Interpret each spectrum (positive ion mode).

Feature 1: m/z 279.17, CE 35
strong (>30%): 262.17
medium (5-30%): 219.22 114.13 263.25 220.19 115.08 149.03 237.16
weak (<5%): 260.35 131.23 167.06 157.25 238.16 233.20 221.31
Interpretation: Tentative composition C15H23N2O3+. The call may need more than this one scan. RT = 1059 s

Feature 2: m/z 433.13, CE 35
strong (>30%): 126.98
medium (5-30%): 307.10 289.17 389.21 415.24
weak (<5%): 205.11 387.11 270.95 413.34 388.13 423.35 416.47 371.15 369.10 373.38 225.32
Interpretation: Tentative composition C18H25O12+. The call may need more than this one scan. RT = 1069 s

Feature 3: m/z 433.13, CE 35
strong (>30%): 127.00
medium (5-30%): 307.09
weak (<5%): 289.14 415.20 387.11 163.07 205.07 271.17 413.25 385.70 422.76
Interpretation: Tentative composition C18H25O12+. The call may need more than this one scan. RT = 1076 s

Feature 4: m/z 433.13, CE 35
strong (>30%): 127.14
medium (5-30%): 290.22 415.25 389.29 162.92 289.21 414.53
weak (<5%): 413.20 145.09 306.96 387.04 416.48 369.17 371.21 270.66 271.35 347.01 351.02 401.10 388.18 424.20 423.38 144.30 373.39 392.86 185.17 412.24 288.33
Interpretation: Tentative composition C18H25O12+. The call may need more than this one scan. RT = 1089 s

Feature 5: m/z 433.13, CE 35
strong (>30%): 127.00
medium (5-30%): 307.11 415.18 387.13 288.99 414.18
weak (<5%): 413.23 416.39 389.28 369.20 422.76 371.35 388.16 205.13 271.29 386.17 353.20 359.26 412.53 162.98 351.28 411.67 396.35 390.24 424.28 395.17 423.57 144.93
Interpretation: Tentative composition C18H25O12+. The call may need more than this one scan. RT = 1078 s

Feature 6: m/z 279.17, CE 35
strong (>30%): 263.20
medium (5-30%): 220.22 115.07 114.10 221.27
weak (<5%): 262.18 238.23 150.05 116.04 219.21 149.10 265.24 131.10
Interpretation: Tentative composition C15H23N2O3+. The call may need more than this one scan. RT = 1058 s

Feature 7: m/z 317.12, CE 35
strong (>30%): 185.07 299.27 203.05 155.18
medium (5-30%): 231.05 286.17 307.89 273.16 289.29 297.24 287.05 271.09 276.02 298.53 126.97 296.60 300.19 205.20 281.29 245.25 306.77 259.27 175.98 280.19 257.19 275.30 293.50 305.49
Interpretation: Tentative composition C14H21O8+. The call may need more than this one scan. RT = 1100 s

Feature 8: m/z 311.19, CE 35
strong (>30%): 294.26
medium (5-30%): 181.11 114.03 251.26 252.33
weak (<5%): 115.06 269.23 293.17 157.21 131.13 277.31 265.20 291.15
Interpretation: Tentative composition C17H27O5+. The call may need more than this one scan. RT = 1090 s

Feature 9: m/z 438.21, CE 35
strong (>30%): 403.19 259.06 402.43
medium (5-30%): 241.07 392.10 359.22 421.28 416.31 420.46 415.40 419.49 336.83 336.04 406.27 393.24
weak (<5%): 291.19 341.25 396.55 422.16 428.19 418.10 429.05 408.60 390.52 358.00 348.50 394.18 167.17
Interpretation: Tentative composition C20H33NNaO8+. The call may need more than this one scan. RT = 1102 s

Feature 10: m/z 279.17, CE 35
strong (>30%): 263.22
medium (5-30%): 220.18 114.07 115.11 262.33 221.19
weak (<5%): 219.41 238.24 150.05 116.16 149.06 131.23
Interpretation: Tentative composition C15H23N2O3+. The call may need more than this one scan. RT = 1052 s

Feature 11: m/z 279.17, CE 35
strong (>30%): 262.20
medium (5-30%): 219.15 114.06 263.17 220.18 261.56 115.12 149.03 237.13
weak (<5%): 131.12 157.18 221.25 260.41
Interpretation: Tentative composition C15H23N2O3+. The call may need more than this one scan. RT = 1053 s

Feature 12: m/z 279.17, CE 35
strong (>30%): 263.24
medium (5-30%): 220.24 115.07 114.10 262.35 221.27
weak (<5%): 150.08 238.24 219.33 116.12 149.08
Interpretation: Tentative composition C15H23N2O3+. The call may need more than this one scan. RT = 1055 s

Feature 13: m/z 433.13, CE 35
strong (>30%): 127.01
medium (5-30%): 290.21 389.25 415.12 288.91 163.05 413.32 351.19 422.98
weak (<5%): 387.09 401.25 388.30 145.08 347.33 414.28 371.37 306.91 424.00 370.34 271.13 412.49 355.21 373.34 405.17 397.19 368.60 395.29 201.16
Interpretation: Tentative composition C18H25O12+. The call may need more than this one scan. RT = 1090 s

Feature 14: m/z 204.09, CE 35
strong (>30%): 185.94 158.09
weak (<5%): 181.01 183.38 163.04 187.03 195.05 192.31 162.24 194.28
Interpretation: Tentative composition C8H14NO5+. The call may need more than this one scan. RT = 1061 s

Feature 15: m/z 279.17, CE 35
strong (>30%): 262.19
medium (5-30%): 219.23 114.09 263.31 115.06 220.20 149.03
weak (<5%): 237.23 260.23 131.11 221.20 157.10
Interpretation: Tentative composition C15H23N2O3+. The call may need more than this one scan. RT = 1057 s

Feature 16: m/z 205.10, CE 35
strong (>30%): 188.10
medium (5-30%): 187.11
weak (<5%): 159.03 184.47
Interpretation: Tentative composition C11H13N2O2+. The call may need more than this one scan. RT = 1057 s

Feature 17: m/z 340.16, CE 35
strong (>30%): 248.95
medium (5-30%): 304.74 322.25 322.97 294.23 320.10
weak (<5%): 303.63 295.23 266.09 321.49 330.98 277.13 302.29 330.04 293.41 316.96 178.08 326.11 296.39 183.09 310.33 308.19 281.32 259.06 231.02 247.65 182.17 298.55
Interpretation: Tentative composition C13H26NO9+. The call may need more than this one scan. RT = 1093 s

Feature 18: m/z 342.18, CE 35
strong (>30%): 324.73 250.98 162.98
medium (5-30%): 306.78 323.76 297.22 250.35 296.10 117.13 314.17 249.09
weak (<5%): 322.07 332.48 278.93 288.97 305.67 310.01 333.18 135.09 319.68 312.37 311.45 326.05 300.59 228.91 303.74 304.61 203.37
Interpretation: Tentative composition C13H28NO9+. The call may need more than this one scan. RT = 1081 s

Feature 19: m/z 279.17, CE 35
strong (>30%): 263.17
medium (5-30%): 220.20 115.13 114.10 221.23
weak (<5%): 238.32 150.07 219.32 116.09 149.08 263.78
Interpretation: Tentative composition C15H23N2O3+. The call may need more than this one scan. RT = 1054 s

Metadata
Listed for the study as a whole: Medicago truncatula, blank sample
Mass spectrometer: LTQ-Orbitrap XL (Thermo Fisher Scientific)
Run details: organism: Medicago truncatula; cultivar: Jemalong A17; treatment: 18O-labeled
Dataset: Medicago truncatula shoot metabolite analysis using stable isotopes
